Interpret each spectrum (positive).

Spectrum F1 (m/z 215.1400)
(67.055,15) = C5H7+
(81.070,10) = C6H9+
(83.049,10) = C5H7O+
(93.070,17) = C7H9+
(95.049,26) = C6H7O+
(95.086,53) = C7H11+
(96.052,18)
(97.065,10) = C6H9O+
(99.044,24) = C5H7O2+
(100.047,14)
(101.060,10) = C5H9O2+
(109.101,29) = C8H13+
(111.081,11) = C7H11O+
(119.085,13) = C9H11+
(133.101,10)
(135.080,12) = C9H11O+
(136.084,27)
(137.096,30) = C9H13O+
(139.075,10) = C8H11O2+
(151.112,22)
(154.095,12)
(154.123,100) = C9H16NO+
(164.079,29)
(172.133,45) = C9H18NO2+
(179.107,31)
(182.089,52)
(183.092,11)
(197.117,13)
-> Likely formula C10H18N2O3 ([M+H]+, ion C10H19N2O3+). A better scan would help confirm this. Estimated probability 0.81. Elutes at 1.9 min.
Structure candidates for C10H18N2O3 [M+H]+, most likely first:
- Dethiobiotin, CC1NC(=O)NC1CCCCCC(=O)O (32%)
- 2-[1-[(carbamoylamino)methyl]cyclohexyl]acetic acid, NC(=O)NCC1(CC(=O)O)CCCCC1 (3%)
- something else (65%)

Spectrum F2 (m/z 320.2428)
(85.065,9) = C5H9O+
(93.070,7) = C7H9+
(97.065,10) = C6H9O+
(99.044,10) = C5H7O2+
(99.080,7) = C6H11O+
(101.059,3)
(109.065,8) = C7H9O+
(111.080,100) = C7H11O+
(121.101,3)
(123.080,7) = C8H11O+
(125.060,5) = C7H9O2+
(125.096,22) = C8H13O+
(127.075,6) = C7H11O2+
(141.091,11) = C8H13O2+
(145.101,6) = C11H13+
(149.096,3)
(153.091,5) = C9H13O2+
(157.122,6) = C9H17O2+
(163.112,9) = C11H15O+
(181.122,14)
(203.143,6) = C14H19O+
(209.154,6) = C13H21O2+
(221.154,36) = C14H21O2+
(239.164,36) = C14H23O3+
(257.174,48) = C14H25O4+
(267.159,3)
(284.158,3)
(285.132,3)
-> Likely formula C16H30O5 ([M+NH4]+, ion C16H34NO5+). Estimated probability 0.87. Elutes at 1.9 min.

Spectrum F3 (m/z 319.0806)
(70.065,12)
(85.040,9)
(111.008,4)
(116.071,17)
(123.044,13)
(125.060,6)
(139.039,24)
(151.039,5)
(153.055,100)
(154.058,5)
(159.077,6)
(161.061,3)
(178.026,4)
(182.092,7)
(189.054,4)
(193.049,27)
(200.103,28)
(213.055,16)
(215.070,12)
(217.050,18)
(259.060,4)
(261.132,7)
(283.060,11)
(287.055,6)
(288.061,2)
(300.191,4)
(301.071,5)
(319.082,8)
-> Losses from the precursor: 2 H2O to 283.060. Small ions: 116.071 C5H10NO2+, 85.040 C3H5N2O+, 70.065 C4H8N+. No formula scored well. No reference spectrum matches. Elutes at 1.5 min.

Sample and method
Source given for the study: environmental samples
Mass spectrometer: Q Exactive
Preparation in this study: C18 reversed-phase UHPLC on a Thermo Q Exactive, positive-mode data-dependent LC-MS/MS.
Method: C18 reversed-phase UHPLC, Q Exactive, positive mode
Project: EMP 500 Metabolomics
